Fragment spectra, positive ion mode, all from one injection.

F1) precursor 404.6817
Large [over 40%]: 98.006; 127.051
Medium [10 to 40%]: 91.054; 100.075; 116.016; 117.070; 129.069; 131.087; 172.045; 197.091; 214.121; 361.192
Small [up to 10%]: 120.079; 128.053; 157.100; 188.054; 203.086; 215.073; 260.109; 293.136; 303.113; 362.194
Small ions: 127.051 C5H7N2O2+, 117.070 C9H9+, 91.054 C7H7+. Possible markers: 91.054 (benzyl or tropylium). RT 4.5 min.

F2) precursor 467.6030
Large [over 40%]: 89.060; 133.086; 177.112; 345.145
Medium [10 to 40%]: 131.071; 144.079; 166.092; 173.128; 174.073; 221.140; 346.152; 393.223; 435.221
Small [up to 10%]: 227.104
Small ions: 133.086 C6H13O3+, 131.071 C6H11O3+, 89.060 C4H9O2+. Possible markers: 133.086 (polyethylene glycol unit), 89.060 (polyethylene glycol unit). RT 4.2 min.

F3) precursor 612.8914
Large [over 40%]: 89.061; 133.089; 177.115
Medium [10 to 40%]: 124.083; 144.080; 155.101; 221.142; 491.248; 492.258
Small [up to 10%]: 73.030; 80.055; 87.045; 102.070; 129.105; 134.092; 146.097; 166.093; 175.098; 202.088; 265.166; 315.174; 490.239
Small ions: 146.097 C10H12N+, 87.045 C4H7O2+. RT 4.1 min.

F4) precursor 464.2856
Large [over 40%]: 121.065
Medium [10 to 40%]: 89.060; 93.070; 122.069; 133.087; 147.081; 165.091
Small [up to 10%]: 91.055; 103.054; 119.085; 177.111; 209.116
Tentatively OCCOCCOCCOCCOCCOCCOCCOCCOc1ccccc1 (C22H38O9, [M+NH4]+). Likely class: Phenol ethers. Estimated probability 0.67. RT 4.4 min.
Structure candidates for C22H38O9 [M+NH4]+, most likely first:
- OCCOCCOCCOCCOCCOCCOCCOCCOc1ccccc1 67%
- something else 33%
Peak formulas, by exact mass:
- 165.091 C10H13O2+
- 147.081 C10H11O+
- 133.087 C6H13O3+
- 121.065 C8H9O+
- 119.085 C9H11+
- 103.054 C8H7+
- 93.070 C7H9+
- 91.055 C7H7+
- 89.060 C4H9O2+

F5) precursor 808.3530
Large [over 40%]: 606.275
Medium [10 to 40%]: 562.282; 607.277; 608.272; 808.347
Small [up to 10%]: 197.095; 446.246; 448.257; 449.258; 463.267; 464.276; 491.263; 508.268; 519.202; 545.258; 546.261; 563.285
Likely formula C40H53N7O7S2 ([M+H]+, ion C40H54N7O7S2+). Estimated probability 0.86. RT 4.5 min.
Structure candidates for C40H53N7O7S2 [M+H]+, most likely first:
- CN(Cc1csc(C(C)(C)OO)n1)C(=O)NC(CCN1CCOCC1)C(=O)NC(CCC(Cc1ccccc1)NC(=O)OCc1cncs1)Cc1ccccc1 (in silico) 8%
- CN(Cc1csc(C(C)(O)CO)n1)C(=O)NC(CCN1CCOCC1)C(=O)NC(CCC(Cc1ccccc1)NC(=O)OCc1cncs1)Cc1ccccc1 (in silico) 7%
- something else 85%

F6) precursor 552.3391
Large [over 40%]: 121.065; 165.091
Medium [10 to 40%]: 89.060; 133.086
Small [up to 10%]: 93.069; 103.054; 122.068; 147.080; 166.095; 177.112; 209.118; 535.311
[M+NH4]+ of C26H46O11, probably OCCOCCOCCOCCOCCOCCOCCOCCOCCOCCOc1ccccc1. Likely class: Phenol ethers. Estimated probability 0.73. RT 4.5 min.
Structure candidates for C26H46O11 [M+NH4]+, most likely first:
- OCCOCCOCCOCCOCCOCCOCCOCCOCCOCCOc1ccccc1 73%
- something else 27%
Peak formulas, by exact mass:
- 535.311 C26H47O11+ loss of NH3
- 209.118 C12H17O3+ (piece *CCOCCOCCOc1ccccc1)
- 177.112 C8H17O4+ (piece *CCOCCOCCOCCO)
- 165.091 C10H13O2+ (piece *CCOCCOc1ccccc1)
- 147.080 C10H11O+
- 133.086 C6H13O3+ (piece *CCOCCOCCO)
- 121.065 C8H9O+ (piece *CCOc1ccccc1)
- 103.054 C8H7+
- 93.069 C7H9+
- 89.060 C4H9O2+ (piece *CCOCCO)

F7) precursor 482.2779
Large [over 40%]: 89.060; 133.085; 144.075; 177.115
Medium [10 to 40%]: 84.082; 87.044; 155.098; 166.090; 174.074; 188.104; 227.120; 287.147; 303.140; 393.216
Small ions: 89.060 C4H9O2+, 87.044 C4H7O2+. Possible markers: 89.060 (polyethylene glycol unit). RT 4.3 min.

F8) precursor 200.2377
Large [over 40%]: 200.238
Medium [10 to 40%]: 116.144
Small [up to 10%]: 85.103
Composition C13H30N+; not identified further. Estimated probability 1.00. RT 4.6 min.
Peak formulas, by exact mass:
- 200.238 C13H30N+ (precursor)
- 116.144 C7H18N+ loss of C6H12

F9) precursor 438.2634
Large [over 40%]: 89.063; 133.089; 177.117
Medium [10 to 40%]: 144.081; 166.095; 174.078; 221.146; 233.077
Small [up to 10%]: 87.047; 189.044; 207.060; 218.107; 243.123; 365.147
Small ions: 174.078 C8H8N5+, 144.081 C10H10N+. RT 4.2 min.

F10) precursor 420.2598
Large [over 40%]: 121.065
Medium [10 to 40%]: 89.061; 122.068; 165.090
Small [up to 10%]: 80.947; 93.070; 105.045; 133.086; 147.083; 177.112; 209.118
[M+NH4]+ of C20H34O8, probably OCCOCCOCCOCCOCCOCCOCCOc1ccccc1. Likely class: Phenol ethers. Estimated probability 0.77. RT 4.3 min.
Structure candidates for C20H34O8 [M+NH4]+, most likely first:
- OCCOCCOCCOCCOCCOCCOCCOc1ccccc1 77%
- something else 23%
Peak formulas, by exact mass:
- 209.118 C12H17O3+ (piece *CCOCCOCCOc1ccccc1)
- 177.112 C8H17O4+ (piece *CCOCCOCCOCCO)
- 165.090 C10H13O2+ (piece *CCOCCOc1ccccc1)
- 133.086 C6H13O3+ (piece *CCOCCOCCO)
- 121.065 C8H9O+ (piece *CCOc1ccccc1)
- 93.070 C7H9+

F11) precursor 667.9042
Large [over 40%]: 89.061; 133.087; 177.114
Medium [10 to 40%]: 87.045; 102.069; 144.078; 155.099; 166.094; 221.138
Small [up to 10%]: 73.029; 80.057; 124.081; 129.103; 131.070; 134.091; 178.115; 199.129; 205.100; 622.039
Small ions: 131.070 C6H11O3+, 129.103 C6H13N2O+, 73.029 C3H5O2+. RT 4.2 min.

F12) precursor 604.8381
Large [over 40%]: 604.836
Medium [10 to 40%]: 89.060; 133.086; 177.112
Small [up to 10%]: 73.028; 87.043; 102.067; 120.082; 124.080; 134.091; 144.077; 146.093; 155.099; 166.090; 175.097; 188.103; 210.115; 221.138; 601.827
Small ions: 144.077 C5H10N3O2+, 133.086 C6H13O3+, 89.060 C4H9O2+. Possible markers: 133.086 (polyethylene glycol unit), 89.060 (polyethylene glycol unit). RT 4.1 min.

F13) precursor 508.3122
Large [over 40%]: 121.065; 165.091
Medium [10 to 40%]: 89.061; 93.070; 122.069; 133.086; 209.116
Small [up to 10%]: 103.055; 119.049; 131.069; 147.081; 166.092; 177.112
[M+NH4]+ of C24H42O10, probably OCCOCCOCCOCCOCCOCCOCCOCCOCCOc1ccccc1. Estimated probability 0.75. RT 4.4 min.
Structure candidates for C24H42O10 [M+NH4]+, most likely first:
- OCCOCCOCCOCCOCCOCCOCCOCCOCCOc1ccccc1 75%
- something else 25%
Peak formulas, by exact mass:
- 177.112 C8H17O4+ (piece *CCOCCOCCOCCO)
- 165.091 C10H13O2+ (piece *CCOCCOc1ccccc1)
- 147.081 C10H11O+
- 133.086 C6H13O3+ (piece *CCOCCOCCO)
- 121.065 C8H9O+ (piece *CCOc1ccccc1)
- 119.049 C8H7O+
- 103.055 C8H7+
- 93.070 C7H9+

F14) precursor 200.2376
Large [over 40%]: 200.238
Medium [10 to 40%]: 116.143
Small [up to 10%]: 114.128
Composition C13H30N+; not identified further. Estimated probability 1.00. RT 4.6 min.
Peak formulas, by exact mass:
- 200.238 C13H30N+ (precursor)
- 116.143 C7H18N+ loss of C6H12
- 114.128 C7H16N+ loss of C6H14

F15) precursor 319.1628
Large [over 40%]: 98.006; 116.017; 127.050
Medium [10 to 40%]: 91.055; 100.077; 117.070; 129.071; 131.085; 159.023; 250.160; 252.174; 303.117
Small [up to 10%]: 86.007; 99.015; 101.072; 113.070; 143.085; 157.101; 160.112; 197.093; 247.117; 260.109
Small ions: 160.112 C11H14N+, 131.085 C10H11+, 127.050 C5H7N2O2+, 117.070 C9H9+, 91.055 C7H7+. Possible markers: 91.055 (benzyl or tropylium). RT 4.4 min.

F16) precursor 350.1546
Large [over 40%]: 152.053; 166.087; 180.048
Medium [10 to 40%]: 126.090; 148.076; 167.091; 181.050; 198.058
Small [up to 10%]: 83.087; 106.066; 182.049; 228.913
Formula candidates: C17H24N3O3S+ (68% of fragment height). Small ions: 166.087 C9H12NO2+, 106.066 C7H8N+. RT 4.4 min.

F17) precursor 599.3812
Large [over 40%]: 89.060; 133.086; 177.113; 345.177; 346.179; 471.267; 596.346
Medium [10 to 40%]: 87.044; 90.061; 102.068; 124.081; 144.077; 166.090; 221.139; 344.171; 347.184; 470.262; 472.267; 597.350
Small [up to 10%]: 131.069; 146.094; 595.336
Small ions: 144.077 C5H10N3O2+, 133.086 C6H13O3+, 89.060 C4H9O2+, 87.044 C4H7O2+. Possible markers: 133.086 (polyethylene glycol unit), 89.060 (polyethylene glycol unit). RT 4.1 min.

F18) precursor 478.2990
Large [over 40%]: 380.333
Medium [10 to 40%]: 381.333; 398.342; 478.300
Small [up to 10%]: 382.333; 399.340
Ion formula probably C27H44NO4S+. Estimated probability 0.63. RT 4.5 min.
Peak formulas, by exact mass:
- 478.300 C27H44NO4S+ (precursor)
- 398.342 C27H44NO+ loss of SO3
- 380.333 C27H42N+ loss of H2O4S

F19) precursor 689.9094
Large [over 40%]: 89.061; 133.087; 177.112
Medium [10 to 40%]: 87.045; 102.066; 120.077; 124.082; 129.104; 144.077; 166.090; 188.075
Small ions: 144.077 C5H10N3O2+, 102.066 C3H8N3O+. RT 4.3 min.

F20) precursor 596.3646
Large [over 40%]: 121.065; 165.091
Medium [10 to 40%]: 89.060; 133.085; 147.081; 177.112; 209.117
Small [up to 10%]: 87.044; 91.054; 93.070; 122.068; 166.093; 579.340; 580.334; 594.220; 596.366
[M+NH4]+ of C28H50O12, probably OCCOCCOCCOCCOCCOCCOCCOCCOCCOCCOCCOc1ccccc1. Likely class: Phenol ethers. Estimated probability 0.75. RT 4.5 min.
Structure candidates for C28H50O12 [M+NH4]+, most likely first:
- OCCOCCOCCOCCOCCOCCOCCOCCOCCOCCOCCOc1ccccc1 75%
- something else 25%
Peak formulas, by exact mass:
- 596.366 C28H54NO12+ (precursor)
- 580.334 C27H50NO12+ loss of CH4
- 579.340 C28H51O12+ loss of NH3
- 209.117 C12H17O3+ (piece *CCOCCOCCOc1ccccc1)
- 177.112 C8H17O4+ (piece *CCOCCOCCOCCO)
- 165.091 C10H13O2+ (piece *CCOCCOc1ccccc1)
- 147.081 C10H11O+
- 121.065 C8H9O+ (piece *CCOc1ccccc1)
- 93.070 C7H9+
- 91.054 C7H7+
- 89.060 C4H9O2+ (piece *CCOCCO)
- 87.044 C4H7O2+

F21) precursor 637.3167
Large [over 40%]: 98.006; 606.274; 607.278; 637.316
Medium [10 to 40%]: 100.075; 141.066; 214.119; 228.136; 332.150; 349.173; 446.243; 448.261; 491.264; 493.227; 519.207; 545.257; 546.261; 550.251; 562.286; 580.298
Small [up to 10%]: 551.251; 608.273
[M+H]+ of C33H44N6O5S, probably CNC(=O)NC(CCN1CCOCC1)C(=O)NC(CCC(Cc1ccccc1)NC(=O)OCc1cncs1)Cc1ccccc1. Estimated probability 0.79. RT 4.4 min.
Structure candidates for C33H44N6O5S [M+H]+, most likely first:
- CNC(=O)NC(CCN1CCOCC1)C(=O)NC(CCC(Cc1ccccc1)NC(=O)OCc1cncs1)Cc1ccccc1 79%
- something else 21%
Peak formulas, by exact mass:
- 637.316 C33H45N6O5S+ (precursor)
- 606.274 C32H40N5O5S+ loss of CH5N
- 562.286 C31H40N5O3S+ loss of C2H5NO2
- 545.257 C31H37N4O3S+ loss of C2H8N2O2
- 519.207 C28H31N4O4S+
- 493.227 C27H33N4O3S+
- 349.173 C22H25N2S+
- 332.150 C18H22NO5+
- 214.119 C9H16N3O3+
- 141.066 C6H9N2O2+
- 100.075 C5H10NO+ methylene-morpholinium
- 98.006 C4H4NS+ (piece *Cc1cncs1)

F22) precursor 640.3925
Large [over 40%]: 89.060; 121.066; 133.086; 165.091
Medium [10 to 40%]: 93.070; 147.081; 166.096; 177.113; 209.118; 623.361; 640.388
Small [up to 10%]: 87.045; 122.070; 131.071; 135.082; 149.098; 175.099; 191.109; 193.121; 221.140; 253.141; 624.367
[M+NH4]+ of C30H54O13, probably OCCOCCOCCOCCOCCOCCOCCOCCOCCOCCOCCOCCOc1ccccc1. Estimated probability 0.74. RT 4.6 min.
Structure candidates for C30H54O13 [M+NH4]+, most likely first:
- OCCOCCOCCOCCOCCOCCOCCOCCOCCOCCOCCOCCOc1ccccc1 74%
- something else 26%
Peak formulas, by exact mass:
- 640.388 C30H58NO13+ (precursor)
- 209.118 C12H17O3+ (piece *CCOCCOCCOc1ccccc1)
- 177.113 C8H17O4+ (piece *CCOCCOCCOCCO)
- 165.091 C10H13O2+ (piece *CCOCCOc1ccccc1)
- 147.081 C10H11O+
- 133.086 C6H13O3+ (piece *CCOCCOCCO)
- 131.071 C6H11O3+
- 121.066 C8H9O+ (piece *CCOc1ccccc1)
- 93.070 C7H9+
- 89.060 C4H9O2+ (piece *CCOCCO)
- 87.045 C4H7O2+

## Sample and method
Sample origin: Homo sapiens
MS platform: maXis
Preparation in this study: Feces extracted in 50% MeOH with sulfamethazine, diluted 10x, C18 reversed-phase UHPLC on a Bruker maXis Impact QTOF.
Sample metadata: material: feces; treatment: with buffer; extract: 50% methanol; clinical group: HIV infection with opioid and methamphetamine addiction; method: C18 RP-UHPLC, Bruker maXis Impact
Data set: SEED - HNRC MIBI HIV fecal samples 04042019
